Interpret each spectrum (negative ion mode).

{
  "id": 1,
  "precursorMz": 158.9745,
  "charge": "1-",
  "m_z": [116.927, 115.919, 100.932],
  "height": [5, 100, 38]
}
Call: Reads as inorganic or metal-containing ion. Retention time: 247 s. Energy setting: 30.

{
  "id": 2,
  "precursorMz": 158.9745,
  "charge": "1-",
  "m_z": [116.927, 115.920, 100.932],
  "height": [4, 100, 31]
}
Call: Reads as inorganic or metal-containing ion. Retention time: 250 s. Energy setting: 30.

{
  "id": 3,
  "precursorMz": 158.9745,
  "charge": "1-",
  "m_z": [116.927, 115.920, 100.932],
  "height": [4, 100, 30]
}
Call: Reads as inorganic or metal-containing ion. Retention time: 252 s. Energy setting: 30.

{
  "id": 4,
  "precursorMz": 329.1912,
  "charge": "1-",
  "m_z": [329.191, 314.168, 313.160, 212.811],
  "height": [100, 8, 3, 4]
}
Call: [M-H]- of C24H26O; best candidate, uncertain: 2,4-Bis(1-methyl-1-phenylethyl)phenol, CC(C)(c1ccccc1)c1ccc(O)c(C(C)(C)c2ccccc2)c1. A better scan would help confirm this. Retention time: 253 s. Energy setting: 30.
Candidates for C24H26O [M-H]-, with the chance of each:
2,4-Bis(1-methyl-1-phenylethyl)phenol, CC(C)(c1ccccc1)c1ccc(O)c(C(C)(C)c2ccccc2)c1: 60%
not listed: 40%

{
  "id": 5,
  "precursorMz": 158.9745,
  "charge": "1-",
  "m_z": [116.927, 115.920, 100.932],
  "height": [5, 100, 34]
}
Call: Reads as inorganic or metal-containing ion. Retention time: 255 s. Energy setting: 30.

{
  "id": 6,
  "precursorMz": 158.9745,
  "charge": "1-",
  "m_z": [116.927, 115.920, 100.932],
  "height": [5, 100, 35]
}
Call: Reads as inorganic or metal-containing ion. Retention time: 257 s. Energy setting: 30.

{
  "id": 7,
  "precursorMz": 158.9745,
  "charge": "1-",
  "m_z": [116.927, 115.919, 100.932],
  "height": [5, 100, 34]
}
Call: Reads as inorganic or metal-containing ion. Retention time: 260 s. Energy setting: 30.

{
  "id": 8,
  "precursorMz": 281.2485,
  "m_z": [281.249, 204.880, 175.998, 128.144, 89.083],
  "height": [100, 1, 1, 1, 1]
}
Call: The ion is C18H33O2-. Possibly formed in the source. Retention time: 260 s. Energy setting: 30.

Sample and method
Species: Homo sapiens
Acquired on: Thermo Q Exactive HF hybrid Orbitrap
Run details: time: 6 days; mass range: lowmz; material: iPSC-derived cardiomyocytes; treatment: fatty acid supplementation; method: reversed phase C18, negative mode; genotype: HADHA knockout
Title: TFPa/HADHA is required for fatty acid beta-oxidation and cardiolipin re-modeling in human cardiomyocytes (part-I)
